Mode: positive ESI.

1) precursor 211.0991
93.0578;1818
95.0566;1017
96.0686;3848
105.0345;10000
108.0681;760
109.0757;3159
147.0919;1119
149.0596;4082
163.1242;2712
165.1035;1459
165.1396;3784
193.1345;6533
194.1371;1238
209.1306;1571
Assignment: Fragments with one fitting formula: 147.0919 C9H11N2+, 109.0757 C6H9N2+. RT = 1.7 min

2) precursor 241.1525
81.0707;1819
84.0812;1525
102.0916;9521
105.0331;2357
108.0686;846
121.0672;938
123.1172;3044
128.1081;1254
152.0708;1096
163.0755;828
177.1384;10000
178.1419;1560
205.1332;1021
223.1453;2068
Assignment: Fragments with one fitting formula: 128.1081 C7H14NO+, 84.0812 C5H10N+. RT = 1.7 min

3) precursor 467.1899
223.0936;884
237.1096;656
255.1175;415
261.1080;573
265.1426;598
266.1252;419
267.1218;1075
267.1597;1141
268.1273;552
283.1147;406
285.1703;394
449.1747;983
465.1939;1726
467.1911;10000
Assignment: Tentative composition C21H32NaO10+. Estimated probability 0.55. RT = 1.8 min.
Fragment ions: 467.1911 C21H32NaO10+ precursor; 285.1703 C15H25O5+; 283.1147 C12H20NaO6+; 267.1597 C15H23O4+; 255.1175 C20H15+; 237.1096 C11H18NaO4+; 223.0936 C10H16NaO4+

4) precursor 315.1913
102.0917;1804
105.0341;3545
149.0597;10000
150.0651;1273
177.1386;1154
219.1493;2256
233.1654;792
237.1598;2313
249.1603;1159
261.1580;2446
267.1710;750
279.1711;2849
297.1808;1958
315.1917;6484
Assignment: Precursor loses H2O to 297.1808, 2 H2O to 279.1711. RT = 1.9 min

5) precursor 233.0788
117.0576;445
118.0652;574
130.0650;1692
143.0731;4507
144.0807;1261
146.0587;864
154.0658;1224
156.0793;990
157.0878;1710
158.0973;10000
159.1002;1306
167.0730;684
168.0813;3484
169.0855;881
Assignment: Tentative composition C11H14NaO4+. Another ion of the same compound would help confirm this. Much of the strong signal is not assigned to this ion. RT = 2.0 min

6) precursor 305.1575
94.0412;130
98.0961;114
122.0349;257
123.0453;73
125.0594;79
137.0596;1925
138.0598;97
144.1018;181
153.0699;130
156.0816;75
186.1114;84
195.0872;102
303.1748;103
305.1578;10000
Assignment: [M+Na]+ of C12H26O7, probably Hexaethylene glycol, OCCOCCOCCOCCOCCOCCO. Another ion of the same compound would help confirm this. Estimated probability 0.77. RT = 2.1 min.
Fragment ions: 305.1578 C12H26NaO7+ precursor; 195.0872 C7H15O6+; 137.0596 C8H9O2+; 125.0594 C7H9O2+

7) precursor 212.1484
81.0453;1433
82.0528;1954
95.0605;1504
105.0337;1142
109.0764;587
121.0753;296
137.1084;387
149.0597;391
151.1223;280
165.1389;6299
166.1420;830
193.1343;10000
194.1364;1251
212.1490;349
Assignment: Ion C11H19N2O2+, likely [M+H]+ of C11H18N2O2; structure open. What was isolated is the M+1 isotope of that ion. Estimated probability 0.92. RT = 2.1 min

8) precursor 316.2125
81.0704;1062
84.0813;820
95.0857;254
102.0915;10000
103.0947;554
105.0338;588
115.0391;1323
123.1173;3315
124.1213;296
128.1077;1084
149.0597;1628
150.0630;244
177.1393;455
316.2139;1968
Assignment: Ion C16H30NO5+, likely [M+H]+ of C16H29NO5; structure open. Estimated probability 0.89. RT = 2.3 min.
Structure candidates for C16H29NO5 [M+H]+, most likely first: 0.11 COC(=O)CCC(=O)OCCN1C(C)(C)CC(O)CC1(C)C; 0.03 CC1(C)CC(OC(=O)CCCC(=O)O)CC(C)(C)N1CCO (in silico); 0.03 COC(=O)CCC(=O)OC1CC(C)(C)N(CCO)C(C)(C)C1 (in silico); 0.83 not listed
Fragment ions: 316.2139 C16H30NO5+ precursor; 149.0597 C9H9O2+; 128.1077 C7H14NO+; 123.1173 C9H15+; 115.0391 C5H7O3+; 105.0338 C7H5O+; 102.0915 C5H12NO+; 84.0813 C5H10N+; 81.0704 C6H9+

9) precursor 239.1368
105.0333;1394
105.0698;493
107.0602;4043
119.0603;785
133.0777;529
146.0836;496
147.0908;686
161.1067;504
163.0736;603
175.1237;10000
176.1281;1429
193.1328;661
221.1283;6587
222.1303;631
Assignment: Unknown. RT = 2.3 min

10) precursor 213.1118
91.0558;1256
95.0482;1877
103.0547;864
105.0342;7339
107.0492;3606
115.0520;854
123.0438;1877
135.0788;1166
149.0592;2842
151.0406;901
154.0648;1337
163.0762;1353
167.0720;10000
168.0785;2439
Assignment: Tentative composition C11H17O4+. This spectrum alone may not be enough to confirm it. Estimated probability 0.77. RT = 2.4 min.
Structure candidates for C11H16O4 [M+H]+, most likely first: 0.08 4-(3-hydroxypropyl)-2,6-dimethoxyphenol, COc1cc(CCCO)cc(OC)c1O; 0.03 2-[2-hydroxyethoxy(phenyl)methoxy]ethanol, OCCOC(OCCO)c1ccccc1; 0.89 not listed
Fragment ions: 168.0785 C9H12O3+•; 163.0762 C10H11O2+ (CH6O2 lost); 149.0592 C9H9O2+ (C2H8O2 lost); 123.0438 C7H7O2+ (C4H10O2 lost); 107.0492 C7H7O+; 105.0342 C7H5O+; 103.0547 C8H7+

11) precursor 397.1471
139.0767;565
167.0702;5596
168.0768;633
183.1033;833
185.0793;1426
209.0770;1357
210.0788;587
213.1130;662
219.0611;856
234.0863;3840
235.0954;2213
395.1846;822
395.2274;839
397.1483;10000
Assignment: Ion C17H26NaO9+, likely [M+Na]+ of C17H26O9; structure open. A better scan would help confirm this. Estimated probability 0.92. RT = 2.4 min.
Structure candidates for C17H26O9 [M+Na]+, most likely first: 0.17 Dihydrosyringin, COc1cc(CCCO)cc(OC)c1OC1OC(CO)C(O)C(O)C1O; 0.83 not listed
Fragment ions: 397.1483 C17H26NaO9+ precursor; 235.0954 C11H16NaO4+; 234.0863 C11H15NaO4+•; 213.1130 C11H17O4+; 185.0793 C7H14NaO4+; 183.1033 C10H15O3+; 167.0702 C9H11O3+; 139.0767 C8H11O2+

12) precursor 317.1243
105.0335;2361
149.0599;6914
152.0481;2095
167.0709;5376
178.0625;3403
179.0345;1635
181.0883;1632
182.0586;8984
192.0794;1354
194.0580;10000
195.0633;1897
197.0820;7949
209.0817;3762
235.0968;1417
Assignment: Ion C14H21O8+, likely [M+H]+ of C14H20O8; structure open. A better scan would help confirm this. Estimated probability 0.82. RT = 2.5 min.
Fragment ions: 235.0968 C13H15O4+ (CH6O4 lost); 209.0817 C11H13O4+; 197.0820 C10H13O4+; 194.0580 C10H10O4+•; 192.0794 C11H12O3+•; 182.0586 C9H10O4+•; 178.0625 C10H10O3+•; 167.0709 C9H11O3+; 152.0481 C8H8O3+•; 149.0599 C9H9O2+; 105.0335 C7H5O+

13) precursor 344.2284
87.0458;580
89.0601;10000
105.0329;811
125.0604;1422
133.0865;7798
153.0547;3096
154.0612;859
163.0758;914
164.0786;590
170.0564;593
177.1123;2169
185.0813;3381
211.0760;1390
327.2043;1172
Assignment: Tentatively heptaethylene glycol, OCCOCCOCCOCCOCCOCCOCCO (C14H30O8, [M+NH4]+). Estimated probability 0.66. RT = 2.5 min.
Structure candidates for C14H30O8 [M+NH4]+, most likely first: 0.66 heptaethylene glycol, OCCOCCOCCOCCOCCOCCOCCO; 0.34 not listed
Fragment ions: 327.2043 C14H31O8+ (NH3 lost); 185.0813 C9H13O4+; 177.1123 C8H17O4+; 163.0758 C10H11O2+; 153.0547 C8H9O3+; 133.0865 C6H13O3+; 125.0604 C7H9O2+; 105.0329 C7H5O+; 89.0601 C4H9O2+

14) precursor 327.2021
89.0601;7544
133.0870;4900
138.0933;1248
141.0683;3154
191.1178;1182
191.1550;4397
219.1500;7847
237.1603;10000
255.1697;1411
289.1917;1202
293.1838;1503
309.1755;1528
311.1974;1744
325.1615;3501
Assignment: Fragments with one fitting formula: 133.0870 C6H13O3+, 89.0601 C4H9O2+. RT = 2.6 min

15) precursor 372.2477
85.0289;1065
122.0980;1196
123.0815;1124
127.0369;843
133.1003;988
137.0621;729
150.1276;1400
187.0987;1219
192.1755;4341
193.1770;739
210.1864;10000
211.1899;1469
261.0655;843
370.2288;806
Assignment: Fragments with one fitting formula: 150.1276 C10H16N+, 123.0815 C8H11O+, 85.0289 C4H5O2+. RT = 2.6 min

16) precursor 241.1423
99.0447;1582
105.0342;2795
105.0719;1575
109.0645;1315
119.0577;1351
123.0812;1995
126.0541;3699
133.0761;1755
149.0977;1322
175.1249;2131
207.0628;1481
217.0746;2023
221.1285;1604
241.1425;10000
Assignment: Fragments with one fitting formula: 133.0761 C8H9N2+, 123.0812 C8H11O+, 99.0447 C5H7O2+. RT = 2.6 min

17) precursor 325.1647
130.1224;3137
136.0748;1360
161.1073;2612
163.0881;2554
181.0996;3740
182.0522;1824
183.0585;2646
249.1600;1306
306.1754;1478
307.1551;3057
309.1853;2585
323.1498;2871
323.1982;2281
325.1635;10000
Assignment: The ion at 163.0881 would be the monomer if this is a proton-bound dimer. Precursor loses H2O to 307.1551. Candidate ion formulas, none certain: C11H26N4O5P+, score 0.61. Top candidate: [M+H]+ of C11H25N4O5P. If C11H26N4O5P+: fragments: 307.1551 C11H24N4O4P+, 181.0996 C7H18O3P+, 161.1073 C10H13N2+, 130.1224 C7H16NO+. RT = 2.7 min

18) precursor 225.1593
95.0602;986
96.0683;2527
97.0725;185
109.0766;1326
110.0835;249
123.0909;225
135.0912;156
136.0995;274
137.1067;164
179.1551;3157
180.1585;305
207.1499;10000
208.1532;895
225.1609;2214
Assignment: Tentatively 8-(1-methylimidazol-2-yl)octanoic acid, Cn1ccnc1CCCCCCCC(=O)O (C12H20N2O2, [M+H]+). Estimated probability 0.50. RT = 2.7 min.
Structure candidates for C12H20N2O2 [M+H]+, most likely first: 0.50 8-(1-methylimidazol-2-yl)octanoic acid, Cn1ccnc1CCCCCCCC(=O)O; 0.50 not listed
Fragment ions: 225.1609 C12H21N2O2+ precursor; 207.1499 C12H19N2O+ (H2O lost); 179.1551 C11H19N2+ (CH2O2 lost); 109.0766 C6H9N2+; 95.0602 C5H7N2+

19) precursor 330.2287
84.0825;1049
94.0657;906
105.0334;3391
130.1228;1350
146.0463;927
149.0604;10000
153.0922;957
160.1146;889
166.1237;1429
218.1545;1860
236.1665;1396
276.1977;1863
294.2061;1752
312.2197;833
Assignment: Ion C17H32NO5+, likely [M+H]+ of C17H31NO5; structure open. Estimated probability 0.81. RT = 2.8 min.
Fragment ions: 312.2197 C17H30NO4+ (H2O lost); 294.2061 C17H28NO3+ (2 H2O lost); 276.1977 C17H26NO2+ (3 H2O lost); 236.1665 C14H22NO2+ (C3H10O3 lost); 218.1545 C14H20NO+; 166.1237 C10H16NO+; 153.0922 C9H13O2+; 149.0604 C9H9O2+; 130.1228 C7H16NO+; 105.0334 C7H5O+; 94.0657 C6H8N+

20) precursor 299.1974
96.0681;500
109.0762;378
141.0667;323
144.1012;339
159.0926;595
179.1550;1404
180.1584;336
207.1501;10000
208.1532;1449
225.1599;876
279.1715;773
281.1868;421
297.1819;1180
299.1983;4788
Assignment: Tentative composition C15H27N2O4+. Estimated probability 0.77. RT = 2.8 min.
Fragment ions: 299.1983 C15H27N2O4+ precursor; 281.1868 C15H25N2O3+ (H2O lost); 225.1599 C12H21N2O2+ (C3H6O2 lost); 207.1501 C12H19N2O+ (C3H8O3 lost); 179.1550 C11H19N2+; 159.0926 C10H11N2+

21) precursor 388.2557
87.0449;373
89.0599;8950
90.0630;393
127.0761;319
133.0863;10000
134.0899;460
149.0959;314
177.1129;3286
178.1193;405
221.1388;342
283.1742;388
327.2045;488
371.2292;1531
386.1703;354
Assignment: [M+NH4]+ of C16H34O9, probably Octaethylene glycol, OCCOCCOCCOCCOCCOCCOCCOCCO. Estimated probability 0.87. RT = 2.8 min.
Structure candidates for C16H34O9 [M+NH4]+, most likely first: 0.87 Octaethylene glycol, OCCOCCOCCOCCOCCOCCOCCOCCO; 0.13 not listed
Fragment ions: 371.2292 C16H35O9+ (NH3 lost); 177.1129 C8H17O4+; 133.0863 C6H13O3+; 89.0599 C4H9O2+

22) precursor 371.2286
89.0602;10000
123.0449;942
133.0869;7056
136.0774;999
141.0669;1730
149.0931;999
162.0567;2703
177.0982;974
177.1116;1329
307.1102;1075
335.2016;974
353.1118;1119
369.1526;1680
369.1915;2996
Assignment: Tentatively Octaethylene glycol, OCCOCCOCCOCCOCCOCCOCCOCCO (C16H34O9, [M+H]+). A better scan would help confirm this. Estimated probability 0.64. RT = 2.8 min.
Structure candidates for C16H34O9 [M+H]+, most likely first: 0.64 Octaethylene glycol, OCCOCCOCCOCCOCCOCCOCCOCCO; 0.36 not listed
Fragment ions: 177.1116 C8H17O4+; 133.0869 C6H13O3+; 123.0449 C7H7O2+; 89.0602 C4H9O2+

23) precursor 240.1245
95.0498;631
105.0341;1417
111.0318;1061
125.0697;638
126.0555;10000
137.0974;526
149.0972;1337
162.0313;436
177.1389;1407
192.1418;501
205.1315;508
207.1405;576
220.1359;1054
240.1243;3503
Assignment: Fragments with one fitting formula: 149.0972 C10H13O+, 137.0974 C9H13O+, 95.0498 C6H7O+. Candidate ion formulas, none certain: C12H18NO4+, score 0.39. RT = 2.8 min

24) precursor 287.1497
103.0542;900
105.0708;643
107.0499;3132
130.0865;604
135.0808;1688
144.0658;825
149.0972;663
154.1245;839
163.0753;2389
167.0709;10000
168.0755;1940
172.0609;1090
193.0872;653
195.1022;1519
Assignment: Ion C14H23O6+, likely [M+H]+ of C14H22O6; structure open. Estimated probability 0.89. RT = 2.8 min.
Structure candidates for C14H22O6 [M+H]+, most likely first: 0.28 COc1cc(CCCO)cc(OC)c1OC(CO)CO; 0.72 not listed
Fragment ions: 195.1022 C11H15O3+ (C3H8O3 lost); 193.0872 C11H13O3+ (C3H10O3 lost); 167.0709 C9H11O3+; 149.0972 C10H13O+; 135.0808 C9H11O+; 107.0499 C7H7O+; 105.0708 C8H9+; 103.0542 C8H7+

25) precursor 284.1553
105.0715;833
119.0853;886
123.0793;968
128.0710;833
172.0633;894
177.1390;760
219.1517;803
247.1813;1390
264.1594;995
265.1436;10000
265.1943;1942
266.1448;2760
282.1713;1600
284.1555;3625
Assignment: No confident match or formula. RT = 2.9 min

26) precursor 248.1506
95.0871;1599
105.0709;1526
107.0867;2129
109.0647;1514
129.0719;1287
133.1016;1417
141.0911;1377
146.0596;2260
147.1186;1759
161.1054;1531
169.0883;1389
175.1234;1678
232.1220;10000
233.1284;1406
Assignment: Unassigned. RT = 2.9 min

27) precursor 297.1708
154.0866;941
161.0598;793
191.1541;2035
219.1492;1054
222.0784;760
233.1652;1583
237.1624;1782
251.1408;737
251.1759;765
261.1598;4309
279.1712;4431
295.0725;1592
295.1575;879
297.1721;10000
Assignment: Likely metal adduct ion. Estimated probability 0.54. RT = 2.9 min

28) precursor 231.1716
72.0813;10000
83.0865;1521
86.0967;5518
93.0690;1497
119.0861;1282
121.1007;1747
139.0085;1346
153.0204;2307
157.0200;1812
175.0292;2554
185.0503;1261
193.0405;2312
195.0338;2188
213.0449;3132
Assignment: Ion C11H23N2O3+, likely [M+H]+ of C11H22N2O3; structure open. A better scan would help confirm this. Estimated probability 0.72. RT = 3.0 min.
Fragment ions: 121.1007 C9H13+; 119.0861 C9H11+; 86.0967 C5H12N+; 83.0865 C6H11+; 72.0813 C4H10N+

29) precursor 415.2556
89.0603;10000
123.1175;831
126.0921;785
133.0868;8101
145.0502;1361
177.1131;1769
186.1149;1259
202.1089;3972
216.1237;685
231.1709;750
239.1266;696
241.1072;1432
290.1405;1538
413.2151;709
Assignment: [M+H]+ of C18H38O10, probably Nonaethylene glycol, OCCOCCOCCOCCOCCOCCOCCOCCOCCO. Estimated probability 0.77. RT = 3.0 min.
Structure candidates for C18H38O10 [M+H]+, most likely first: 0.77 Nonaethylene glycol, OCCOCCOCCOCCOCCOCCOCCOCCOCCO; 0.23 not listed
Fragment ions: 177.1131 C8H17O4+; 145.0502 C6H9O4+; 133.0868 C6H13O3+; 123.1175 C9H15+; 89.0603 C4H9O2+

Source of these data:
Species: Homo sapiens
Mass spectrometer: impact
Sample metadata: material: feces; clinical group: healthy; method: C18 reverse phase, positive ESI, Bruker Maxis Impact; extract: methanol-water (1:1)
Title: SEED Grants - - Fecal
